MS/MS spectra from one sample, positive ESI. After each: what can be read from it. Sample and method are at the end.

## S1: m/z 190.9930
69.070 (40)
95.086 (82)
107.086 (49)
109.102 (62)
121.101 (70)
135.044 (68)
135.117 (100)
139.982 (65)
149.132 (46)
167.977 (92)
Likely inorganic or metal-containing ion. This scan alone may not settle the call. (p = 0.78). It comes off at 476 s.

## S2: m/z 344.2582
81.070 (6) "C6H9+"
123.117 (58) "C9H15+"
124.120 (6)
147.080 (44) "C10H11O+"
161.096 (9) "C11H13O+"
243.174 (8) "C17H23O+"
285.221 (29) "C20H29O+"
286.224 (6)
302.248 (16) "C20H32NO+"
344.258 (100) "C22H34NO2+ precursor"
Likely formula C22H33NO2 ([M+H]+, ion C22H34NO2+). (p = 0.74). It comes off at 455 s.

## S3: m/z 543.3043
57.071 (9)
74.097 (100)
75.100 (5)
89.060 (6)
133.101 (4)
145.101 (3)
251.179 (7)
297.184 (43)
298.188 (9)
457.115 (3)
Small ions: 89.060 C4H9O2+, 74.097 C4H12N+. No formula scored well. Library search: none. It comes off at 451 s.

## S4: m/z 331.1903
57.070 (16) "C4H9+"
71.050 (18) "C4H7O+"
83.050 (22) "C5H7O+"
107.086 (20) "C8H11+"
109.102 (11) "C8H13+"
163.075 (100) "C10H11O2+"
175.015 (77)
217.769 (14)
285.185 (21) "C19H25O2+"
287.199 (14)
Likely formula C20H26O4 ([M+H]+, ion C20H27O4+). (p = 0.79). It comes off at 457 s.
Ranked candidates for C20H26O4 [M+H]+: 15-Hydroxy-7-oxodehydroabietic acid, CC(C)(O)c1ccc2c(c1)C(=O)CC1C(C)(C(=O)O)CCCC21C, p=10%; CC(C)C1=CC(=O)C2=C(CCC3C(C)(C(=O)O)CCCC23C)C1=O, p=4%; something else, p=86%

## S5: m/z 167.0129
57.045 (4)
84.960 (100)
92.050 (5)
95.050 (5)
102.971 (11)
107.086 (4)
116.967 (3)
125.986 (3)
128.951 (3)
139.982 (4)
Likely inorganic or metal-containing ion. (p = 0.80). It comes off at 473 s.

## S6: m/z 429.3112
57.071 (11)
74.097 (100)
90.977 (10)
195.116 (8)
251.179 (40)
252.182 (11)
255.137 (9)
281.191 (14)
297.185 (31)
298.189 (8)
Formula candidates: C26H41N2O3+ (53% of fragment height). Top candidate: [M+H]+ of C26H40N2O3. Under C26H41N2O3+: peaks explained: 297.185 C20H25O2+, 281.191 C20H25O+, 251.179 C19H23+, 195.116 C15H15+, 74.097 C4H12N+, 57.071 C4H9+. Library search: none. It comes off at 465 s.

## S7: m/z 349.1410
57.071 (10) "C4H9+"
74.097 (61)
81.071 (10) "C6H9+"
95.086 (13) "C7H11+"
107.086 (10) "C8H11+"
171.117 (10) "C13H15+"
257.189 (17)
321.146 (56) "C19H22NaO3+"
322.149 (18)
349.141 (100) "C20H22NaO4+ precursor"
The ion is C20H22NaO4+. Another ion of the same compound would help confirm this. (p = 0.97). It comes off at 452 s.

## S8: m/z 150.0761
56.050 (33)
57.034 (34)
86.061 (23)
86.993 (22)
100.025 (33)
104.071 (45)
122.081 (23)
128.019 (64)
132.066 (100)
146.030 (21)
Likely formula C5H11NO4 ([M+H]+, ion C5H12NO4+). It comes off at 449 s.

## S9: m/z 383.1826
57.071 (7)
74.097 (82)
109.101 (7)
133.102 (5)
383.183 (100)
The ion is C21H28NaO5+. Another ion of the same compound would help confirm this. It comes off at 478 s.

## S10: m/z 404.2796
55.940 (3)
57.071 (10) "C4H9+"
67.055 (3)
74.097 (100) "C4H12N+"
75.100 (3)
80.948 (5)
89.957 (2)
217.813 (14)
303.327 (4)
Ion formula probably C24H38NO4+. Another ion of the same compound would help confirm this. (p = 0.72). It comes off at 469 s.

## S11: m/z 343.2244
67.055 (6) "C5H7+"
74.097 (27)
80.948 (8)
95.086 (7) "C7H11+"
107.086 (7) "C8H11+"
119.085 (7) "C9H11+"
203.106 (8) "C13H15O2+"
285.185 (6)
285.221 (8) "C20H29O+"
343.225 (100) "C20H32NaO3+ precursor"
Likely formula C20H32O3 ([M+Na]+, ion C20H32NaO3+). Another ion of the same compound would help confirm this. (p = 0.74). It comes off at 466 s.

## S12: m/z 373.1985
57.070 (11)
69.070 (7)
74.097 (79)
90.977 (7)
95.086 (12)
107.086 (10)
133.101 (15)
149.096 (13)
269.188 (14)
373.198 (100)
The ion is C20H30NaO5+. This scan alone may not settle the call. It comes off at 459 s.

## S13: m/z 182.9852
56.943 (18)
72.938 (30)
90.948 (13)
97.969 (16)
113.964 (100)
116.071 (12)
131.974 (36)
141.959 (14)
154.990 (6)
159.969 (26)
Likely inorganic or metal-containing ion. (p = 0.80). It comes off at 466 s.

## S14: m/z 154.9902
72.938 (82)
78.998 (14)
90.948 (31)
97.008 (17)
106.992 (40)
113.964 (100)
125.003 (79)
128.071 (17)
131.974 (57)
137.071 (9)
Probably not a sample metabolite as such: iron adduct ion, FeC4H7N2O+. (p = 0.90). It comes off at 456 s.

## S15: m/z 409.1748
57.070 (2) "C4H9+"
74.097 (21) "C4H12N+"
75.100 (1)
80.948 (1)
81.070 (1)
97.919 (1)
206.927 (1)
218.031 (4) "C8H7N2NaO4+•"
303.317 (1)
409.175 (100) "C21H26N2NaO5+ precursor"
Ion formula probably C21H26N2NaO5+. Another ion of the same compound would help confirm this. (p = 0.67). It comes off at 459 s.

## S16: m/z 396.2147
55.055 (4)
57.070 (10) "C4H9+"
74.097 (100) "C4H12N+"
75.100 (5)
82.027 (4)
95.086 (5) "C7H11+"
106.065 (6) "C7H8N+"
187.111 (7) "C11H16NaO+"
220.009 (15)
396.215 (90) "C22H31NNaO4+ precursor"
Likely formula C22H31NO4 ([M+Na]+, ion C22H31NNaO4+). This scan alone may not settle the call. (p = 0.77). It comes off at 469 s.

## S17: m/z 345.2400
74.097 (13)
81.070 (7) "C6H9+"
95.086 (6) "C7H11+"
107.086 (5) "C8H11+"
109.102 (13) "C8H13+"
119.085 (4) "C9H11+"
133.101 (6)
205.159 (4) "C14H21O+"
217.988 (11)
345.240 (100) "C20H34NaO3+ precursor"
Likely formula C20H34O3 ([M+Na]+, ion C20H34NaO3+). This scan alone may not settle the call. (p = 0.77). It comes off at 464 s.

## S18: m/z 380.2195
57.071 (6) "C4H9+"
74.097 (72) "C4H12N+"
95.086 (4) "C7H11+"
113.060 (7) "C6H9O2+"
173.132 (4) "C13H17+"
199.150 (4)
218.179 (18)
303.327 (5)
377.246 (4)
380.219 (100) "C22H31NNaO3+ precursor"
Likely formula C22H31NO3 ([M+Na]+, ion C22H31NNaO3+). Class: Prenol lipids. Another ion of the same compound would help confirm this. (p = 0.82). It comes off at 477 s.

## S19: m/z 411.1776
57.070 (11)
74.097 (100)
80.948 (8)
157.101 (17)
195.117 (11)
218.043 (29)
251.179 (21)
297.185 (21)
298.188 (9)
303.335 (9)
Ion formula probably C22H28NaO6+. This scan alone may not settle the call. Much of the strong signal is not assigned to this ion. It comes off at 477 s.

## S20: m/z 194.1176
58.066 (30) "C3H8N+"
89.060 (10)
95.050 (77) "C6H7O+"
109.959 (17)
135.044 (88) "C8H7O2+"
141.970 (15)
149.060 (31) "C9H9O2+"
167.070 (76)
170.973 (12)
194.117 (100) "C11H16NO2+ precursor"
Likely formula C11H15NO2 ([M+H]+, ion C11H16NO2+). (p = 0.72). It comes off at 467 s.

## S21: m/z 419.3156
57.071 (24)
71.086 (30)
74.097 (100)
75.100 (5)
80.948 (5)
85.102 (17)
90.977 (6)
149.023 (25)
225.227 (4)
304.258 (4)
Ion formula probably C26H43O4+. This spectrum alone may not be enough to confirm it. Much of the strong signal is not assigned to this ion. It comes off at 449 s.

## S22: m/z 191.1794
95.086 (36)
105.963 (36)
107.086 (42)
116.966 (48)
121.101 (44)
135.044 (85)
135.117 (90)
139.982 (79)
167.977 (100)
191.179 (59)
Ion formula probably C14H23+. Much of the strong signal is not assigned to this ion. It comes off at 453 s.

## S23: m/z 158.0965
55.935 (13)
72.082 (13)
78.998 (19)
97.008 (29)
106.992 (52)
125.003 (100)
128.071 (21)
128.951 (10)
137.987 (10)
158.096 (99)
No formula scored well. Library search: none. It comes off at 471 s.

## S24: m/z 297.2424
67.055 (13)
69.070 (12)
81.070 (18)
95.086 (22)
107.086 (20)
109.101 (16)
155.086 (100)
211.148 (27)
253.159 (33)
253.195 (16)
The ion is C18H33O3+. It comes off at 461 s.

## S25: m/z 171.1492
57.034 (54) "C3H5O+"
72.045 (88) "C3H6NO+"
83.086 (26) "C6H11+"
89.071 (100) "C3H9N2O+"
131.930 (19)
132.081 (25)
146.081 (32)
149.940 (27)
150.014 (27)
171.149 (84) "C9H19N2O+ precursor"
Likely formula C9H18N2O ([M+H]+, ion C9H19N2O+). (p = 0.71). It comes off at 448 s.

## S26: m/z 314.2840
95.086 (15) "C7H11+"
109.101 (15) "C8H13+"
133.101 (13)
145.101 (13) "C11H13+"
147.117 (12) "C11H15+"
159.117 (13) "C12H15+"
187.112 (27)
269.190 (15)
271.205 (16)
314.284 (100) "C22H36N+ precursor"
Ion formula probably C22H36N+. Another ion of the same compound would help confirm this. (p = 0.85). It comes off at 455 s.

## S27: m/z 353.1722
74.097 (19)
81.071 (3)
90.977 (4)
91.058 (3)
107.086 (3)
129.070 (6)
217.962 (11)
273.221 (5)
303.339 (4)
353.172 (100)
Small ions: 129.070 C10H9+, 107.086 C8H11+. No formula scored well. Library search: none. It comes off at 473 s.

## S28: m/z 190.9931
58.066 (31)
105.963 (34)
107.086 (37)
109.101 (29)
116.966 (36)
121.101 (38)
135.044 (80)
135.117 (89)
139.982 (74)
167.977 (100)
Likely inorganic or metal-containing ion. This scan alone may not settle the call. (p = 0.78). It comes off at 453 s.

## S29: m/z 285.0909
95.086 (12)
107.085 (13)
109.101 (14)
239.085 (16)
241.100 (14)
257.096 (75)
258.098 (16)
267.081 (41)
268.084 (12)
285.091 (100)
Likely formula C20H12O2 ([M+H]+, ion C20H13O2+). It comes off at 448 s.

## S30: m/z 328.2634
74.097 (39) "C4H12N+"
107.086 (34) "C8H11+"
109.102 (27) "C8H13+"
145.101 (24) "C11H13+"
187.111 (22) "C13H15O+"
223.111 (21)
241.122 (41)
269.226 (63) "C20H29+"
271.242 (29) "C20H31+"
328.264 (100) "C22H34NO+ precursor"
Ion formula probably C22H34NO+. (p = 0.59). It comes off at 448 s.
Ranked candidates for C22H33NO [M+H]+: CCNC(=O)C=C(C)C=CC=C(C)C=CC1=C(C)CCCC1(C)C, p=6%; CC(=O)NCC=C(C)C=CC=C(C)C=CC1=C(C)CCCC1(C)C, p=6%; CC(C=CC=C(C)C=CC1=C(C)C(O)CCC1(C)C)=CC=CCN, p=5%; CCON=CC=C(C)C=CC=C(C)C=CC1=C(C)CCCC1(C)C, p=3%; CC(C=CC1=C(C)CCCC1(C)C)=CC=CC(C)=CC=NCCO, p=3%; something else, p=77%

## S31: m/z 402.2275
60.045 (29) "C2H6NO+"
74.097 (7) "C4H12N+"
95.086 (6) "C7H11+"
237.163 (6) "C18H21+"
240.114 (7)
241.122 (32) "C16H17O2+"
265.158 (17) "C19H21O+"
283.169 (100) "C19H23O2+"
284.173 (26)
342.206 (11) "C21H28NO3+"
Likely formula C23H31NO5 ([M+H]+, ion C23H32NO5+). (p = 0.77). It comes off at 454 s.

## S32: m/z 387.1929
57.071 (19) "C4H9+"
71.050 (18) "C4H7O+"
83.050 (28) "C5H7O+"
101.060 (11) "C5H9O2+"
175.016 (100)
176.019 (6)
231.078 (13)
275.068 (16)
331.130 (81) "C17H19N2O5+"
332.134 (15)
Ion formula probably C21H27N2O5+. (p = 0.75). It comes off at 458 s.

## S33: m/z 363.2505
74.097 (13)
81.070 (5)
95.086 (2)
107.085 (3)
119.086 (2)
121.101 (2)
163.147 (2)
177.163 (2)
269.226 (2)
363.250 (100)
Small ions: 119.086 C9H11+, 107.085 C8H11+, 95.086 C7H11+, 81.070 C6H9+. No formula scored well. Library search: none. It comes off at 453 s.

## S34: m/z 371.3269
74.097 (19) "C4H12N+"
95.086 (16) "C7H11+"
107.086 (22) "C8H11+"
133.101 (21)
149.096 (77) "C10H13O+"
164.107 (14) "C10H14NO+"
227.143 (20)
268.264 (50) "C17H34NO+"
269.190 (100)
297.185 (16)
Ion formula probably C21H43N2O3+. This scan alone may not settle the call. (p = 0.84). It comes off at 469 s.

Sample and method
Source given for the study: environmental samples
Instrument: Q Exactive HF
Preparation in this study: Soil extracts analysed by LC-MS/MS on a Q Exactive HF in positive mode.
Material: forest soil
Setting: forest
Method: positive mode LC-MS/MS, Q Exactive HF
Title: Tuebingen Forest Soil Meta-Metabolome
MassIVE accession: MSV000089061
